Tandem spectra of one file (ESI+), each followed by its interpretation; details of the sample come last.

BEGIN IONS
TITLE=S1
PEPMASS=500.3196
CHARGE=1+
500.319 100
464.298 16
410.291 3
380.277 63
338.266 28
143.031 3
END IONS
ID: Ion C24H47NNaO8+, likely [M+Na]+ of C24H47NO8; structure open. This ion alone may not settle the call. Retention 267 s.
Peak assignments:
  143.031 C4H8NaO4+
  338.266 C18H37NNaO3+
  410.291 C23H40NO5+ (loss of CH7NaO3)
  500.319 C24H47NNaO8+ precursor

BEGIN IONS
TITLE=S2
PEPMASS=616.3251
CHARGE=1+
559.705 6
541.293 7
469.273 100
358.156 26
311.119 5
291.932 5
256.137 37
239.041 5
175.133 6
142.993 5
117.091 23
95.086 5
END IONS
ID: Ion formula probably C29H50N3O9S+. A better scan would help confirm this. Retention 269 s.
Peak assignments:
  95.086 C7H11+
  117.091 C6H13O2+
  175.133 C9H19O3+
  239.041 C7H11O9+
  256.137 C13H22NO2S+
  358.156 C16H26N2O5S+•
  541.293 C27H45N2O7S+ (loss of C2H5NO2)

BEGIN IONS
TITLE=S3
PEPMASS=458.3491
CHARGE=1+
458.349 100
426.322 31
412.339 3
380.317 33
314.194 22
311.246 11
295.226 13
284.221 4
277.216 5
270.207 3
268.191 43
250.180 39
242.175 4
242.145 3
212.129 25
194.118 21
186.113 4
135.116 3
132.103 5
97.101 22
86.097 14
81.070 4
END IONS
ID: Tentative formulas, best first: C25H48NO6+ (score 0.53, explains 94%). Assuming C25H48NO6+: peaks explained: 426.322 C24H44NO5+, 380.317 C23H42NO3+, 314.194 C16H28NO5+, 295.226 C18H31O3+, 284.221 C16H30NO3+, 270.207 C15H28NO3+, 268.191 C15H26NO3+, 250.180 C15H24NO2+, 242.175 C13H24NO3+, 212.129 C11H18NO3+, 194.118 C11H16NO2+, 186.113 C9H16NO3+, 135.116 C10H15+, 132.103 C6H14NO2+, 97.101 C7H13+, 86.097 C5H12N+, 81.070 C6H9+. Mass differences fit CH4O to 426.322. Retention 269 s.

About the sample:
Sample origin: Zea mays, Bacillus subtilis
MS platform: Q-Exactive
Preparation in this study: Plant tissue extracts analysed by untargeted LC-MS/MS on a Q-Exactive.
Material: seed
Time: time point T2
Data set: Corn Time Laps II
